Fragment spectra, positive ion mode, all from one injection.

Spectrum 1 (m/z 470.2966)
{86.0966, 0.386} = C5H12N+, {136.0762, 0.166} = C8H10NO+, {141.1022, 0.353} = C7H13N2O+, {155.0817, 0.097} = C7H11N2O2+, {169.0974, 0.752} = C8H13N2O2+, {169.1338, 0.400} = C9H17N2O+, {183.1497, 0.485} = C10H19N2O+, {185.1288, 0.089} = C9H17N2O2+, {197.1287, 0.386} = C10H17N2O2+, {211.1444, 0.509} = C11H19N2O2+, {240.1341, 0.423} = C11H18N3O3+, {268.1656, 0.209} = C13H22N3O3+, {282.1816, 0.143} = C14H24N3O3+ loss of C8H16N2O3, {311.2073, 0.147} = C15H27N4O3+ loss of C7H13NO3, {339.2021, 0.143} = C16H27N4O4+ loss of C6H13NO2, {357.2137, 0.190} = C16H29N4O5+ loss of C6H11NO, {371.2293, 0.381} = C17H31N4O5+ loss of C5H9NO, {470.2975, 1.000} = C22H40N5O6+ precursor
What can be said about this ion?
C22H40N5O6+; most likely C22H39N5O6 as [M+H]+. No structure assigned. Likely class: Polypeptides. Confidence 0.90. RT = 4.0 min

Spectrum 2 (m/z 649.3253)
{86.0966, 1.000} = C5H12N+, {104.0530, 0.116} = C4H10NS+, {169.1338, 0.411} = C9H17N2O+, {173.1286, 0.118} = C8H17N2O2+, {203.0662, 0.086} = C7H11N2O5+, {217.1371, 0.400} = C10H21N2OS+, {244.1298, 0.130} = C10H18N3O4+, {245.1324, 0.237}, {247.0752, 0.079}, {298.1401, 0.172} = C13H20N3O5+, {316.0962, 0.149}, {360.1599, 0.108} = C15H26N3O5S+, {429.1796, 0.155}, {447.1921, 0.170} = C18H31N4O7S+, {532.2793, 0.082}, {542.2632, 0.098} = C24H40N5O7S+ loss of C3H9NO3, {560.2752, 0.095} = C24H42N5O8S+ loss of C3H7NO2, {649.3185, 0.093} = C27H49N6O10S+ precursor
What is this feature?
Tentative composition C27H49N6O10S+. This spectrum alone may not be enough to confirm it. Confidence 0.54. RT = 4.3 min

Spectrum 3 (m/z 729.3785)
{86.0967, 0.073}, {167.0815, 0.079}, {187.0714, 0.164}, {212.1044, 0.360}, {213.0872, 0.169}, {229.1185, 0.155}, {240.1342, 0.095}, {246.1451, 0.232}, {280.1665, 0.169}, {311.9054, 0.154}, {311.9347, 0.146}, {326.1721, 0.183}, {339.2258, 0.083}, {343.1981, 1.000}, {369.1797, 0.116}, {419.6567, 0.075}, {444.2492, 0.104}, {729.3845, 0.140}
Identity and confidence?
Small ions: 167.0815 C8H11N2O2+, 86.0967 C5H12N+. Formula: undetermined. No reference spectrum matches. RT = 4.3 min

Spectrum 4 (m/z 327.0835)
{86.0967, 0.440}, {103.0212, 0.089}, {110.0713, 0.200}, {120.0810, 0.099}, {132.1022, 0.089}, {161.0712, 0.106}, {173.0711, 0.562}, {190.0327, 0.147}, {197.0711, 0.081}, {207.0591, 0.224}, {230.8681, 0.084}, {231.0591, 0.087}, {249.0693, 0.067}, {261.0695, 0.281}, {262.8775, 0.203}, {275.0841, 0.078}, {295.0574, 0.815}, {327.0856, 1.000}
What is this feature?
Mass differences fit CH4O to 295.0574. Candidate ion formulas, none certain: C14H19N2O3S2+, score 0.70. The first would be C14H18N2O3S2 as [M+H]+. If C14H19N2O3S2+: peaks explained: 295.0574 C13H15N2O2S2+, 261.0695 C13H13N2O2S+, 249.0693 C12H13N2O2S+, 231.0591 C12H11N2OS+, 207.0591 C10H11N2OS+, 197.0711 C12H9N2O+, 190.0327 C10H8NOS+, 173.0711 C10H9N2O+, 161.0712 C9H9N2O+, 132.1022 C6H14NO2+, 120.0810 C8H10N+, 103.0212 C4H7OS+, 86.0967 C5H12N+. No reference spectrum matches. RT = 4.4 min

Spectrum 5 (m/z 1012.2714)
{137.0233, 0.240} = C7H5O3+, {157.0608, 0.254} = C6H9N2O3+, {179.0344, 0.402} = C9H7O4+, {196.0607, 0.201} = C9H10NO4+, {206.0454, 0.141} = C10H8NO4+, {220.0608, 0.118} = C11H10NO4+, {224.0561, 0.814} = C10H10NO5+, {227.0339, 0.111} = C13H7O4+, {233.0449, 0.135} = C12H9O5+, {238.0711, 0.129} = C11H12NO5+, {263.0559, 0.163} = C13H11O6+, {266.0663, 1.000} = C12H12NO6+, {299.0777, 0.189} = C13H15O8+, {302.0670, 0.112} = C15H12NO6+, {311.9087, 0.140}, {311.9386, 0.121}, {332.0774, 0.392} = C16H14NO7+, {386.1092, 0.186} = C16H20NO10+
Which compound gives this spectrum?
[M+H]+ of C42H49N3O26; a weak lead is O=C(NC(COC(=O)C(COC(=O)C(CO)NC(=O)c1cc(C2OC(CO)C(O)C(O)C2O)cc(O)c1O)NC(=O)c1cc(C2OC(CO)C(O)C(O)C2O)cc(O)c1O)C(=O)O)c1cccc(O)c1O or something close to it. Confidence 0.50. RT = 4.4 min.
Possible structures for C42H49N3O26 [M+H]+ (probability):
O=C(NC(COC(=O)C(COC(=O)C(CO)NC(=O)c1cccc(O)c1O)NC(=O)c1cc(C2OC(CO)C(O)C(O)C2O)cc(O)c1O)C(=O)O)c1cc(C2OC(CO)C(O)C(O)C2O)cc(O)c1O, p=0.30
O=C(NC(COC(=O)C(COC(=O)C(CO)NC(=O)c1cc(C2OC(CO)C(O)C(O)C2O)cc(O)c1O)NC(=O)c1cc(C2OC(CO)C(O)C(O)C2O)cc(O)c1O)C(=O)O)c1cccc(O)c1O, p=0.14
something else, p=0.56

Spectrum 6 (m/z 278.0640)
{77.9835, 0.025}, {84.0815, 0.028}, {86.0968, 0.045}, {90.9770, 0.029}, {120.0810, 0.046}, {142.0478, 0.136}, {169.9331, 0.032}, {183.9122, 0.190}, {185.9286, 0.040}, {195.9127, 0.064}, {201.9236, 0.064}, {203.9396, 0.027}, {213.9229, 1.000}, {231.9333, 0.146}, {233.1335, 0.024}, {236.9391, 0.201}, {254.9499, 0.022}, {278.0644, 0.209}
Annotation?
Composition C11H13NNaO6+; not identified further. Another ion of the same compound would help confirm this. Much of the strong signal is not assigned to this ion. RT = 4.5 min

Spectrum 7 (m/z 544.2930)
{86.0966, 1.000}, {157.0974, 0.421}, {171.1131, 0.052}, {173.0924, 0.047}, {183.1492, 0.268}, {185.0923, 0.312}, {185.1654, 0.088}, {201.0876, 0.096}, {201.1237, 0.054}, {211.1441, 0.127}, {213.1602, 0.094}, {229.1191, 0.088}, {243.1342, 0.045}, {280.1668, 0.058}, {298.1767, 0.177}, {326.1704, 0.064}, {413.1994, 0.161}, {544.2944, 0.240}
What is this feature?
Small ions: 171.1131 C8H15N2O2+, 157.0974 C7H13N2O2+, 86.0966 C5H12N+. Possible markers: 86.0966 (leucine or isoleucine immonium). Candidate ion formulas, none certain: C31H38N5O4+, score 0.08. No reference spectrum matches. RT = 4.6 min

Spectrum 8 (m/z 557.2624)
{86.0966, 0.232} = C5H12N+, {120.0809, 1.000} = C8H10N+, {136.0760, 0.150} = C8H10NO+, {137.0793, 0.031}, {141.1022, 0.033}, {143.1184, 0.029}, {182.0811, 0.074} = C9H12NO3+, {183.1127, 0.028}, {200.1026, 0.031}, {200.1398, 0.048} = C9H18N3O2+, {201.1236, 0.464} = C9H17N2O3+, {229.1189, 0.196} = C10H17N2O4+, {229.1549, 0.027}, {283.1439, 0.024}, {313.1881, 0.039}, {329.1498, 0.286} = C18H21N2O4+, {331.1659, 0.043} = C18H23N2O4+, {376.1856, 0.027}
What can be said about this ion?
C28H37N4O8+; most likely C28H36N4O8 as [M+H]+. No structure assigned. Confidence 0.84. RT = 4.9 min

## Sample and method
Organism or sample type: Escherichia coli
Acquired on: Q Exactive
Strain: Nissle
Method: chelomics
Material: culture extract
Treatment: domoic acid
Dataset: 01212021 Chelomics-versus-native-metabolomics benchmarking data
